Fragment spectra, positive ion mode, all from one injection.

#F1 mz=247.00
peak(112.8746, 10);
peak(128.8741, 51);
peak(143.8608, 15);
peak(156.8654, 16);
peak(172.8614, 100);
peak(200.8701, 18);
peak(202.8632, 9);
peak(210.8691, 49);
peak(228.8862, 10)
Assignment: Likely inorganic or metal-containing ion. Eluted at 0.3 min.

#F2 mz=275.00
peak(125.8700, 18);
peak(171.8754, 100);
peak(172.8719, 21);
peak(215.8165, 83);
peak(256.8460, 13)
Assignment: Likely inorganic or metal-containing ion. A better scan would help confirm this. Eluted at 0.3 min.

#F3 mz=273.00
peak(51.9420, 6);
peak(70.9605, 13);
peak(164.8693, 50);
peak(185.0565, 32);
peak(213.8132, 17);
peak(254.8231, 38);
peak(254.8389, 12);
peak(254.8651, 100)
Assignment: Likely inorganic or metal-containing ion. A better scan would help confirm this. Eluted at 0.3 min.

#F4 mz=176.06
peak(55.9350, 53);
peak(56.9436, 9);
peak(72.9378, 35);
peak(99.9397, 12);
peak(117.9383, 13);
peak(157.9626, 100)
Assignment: Likely inorganic or metal-containing ion. The spectrum may be mixed. Eluted at 0.3 min.

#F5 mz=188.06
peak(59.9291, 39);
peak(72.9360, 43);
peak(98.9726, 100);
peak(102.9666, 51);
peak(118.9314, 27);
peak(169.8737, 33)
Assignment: Likely inorganic or metal-containing ion. A better scan would help confirm this. Eluted at 0.3 min.

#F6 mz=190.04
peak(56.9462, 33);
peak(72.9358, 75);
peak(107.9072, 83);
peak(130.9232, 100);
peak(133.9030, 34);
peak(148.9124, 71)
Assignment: Likely inorganic or metal-containing ion. A better scan would help confirm this. Eluted at 0.3 min.

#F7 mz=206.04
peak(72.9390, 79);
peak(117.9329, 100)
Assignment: Likely inorganic or metal-containing ion. A better scan would help confirm this. Eluted at 0.3 min.

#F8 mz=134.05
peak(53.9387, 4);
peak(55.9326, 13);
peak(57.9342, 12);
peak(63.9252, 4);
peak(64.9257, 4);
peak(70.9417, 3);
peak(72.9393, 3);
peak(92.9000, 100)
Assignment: Likely inorganic or metal-containing ion. Eluted at 0.3 min.

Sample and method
Organism or sample type: Mus musculus
MS platform: ABI Sciex 5600 TripleTOF
Preparation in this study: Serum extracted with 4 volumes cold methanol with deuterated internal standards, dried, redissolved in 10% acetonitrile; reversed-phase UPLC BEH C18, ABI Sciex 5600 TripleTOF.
Sample metadata: material: serum; genotype: wild type; treatment: none (chow diet)
Data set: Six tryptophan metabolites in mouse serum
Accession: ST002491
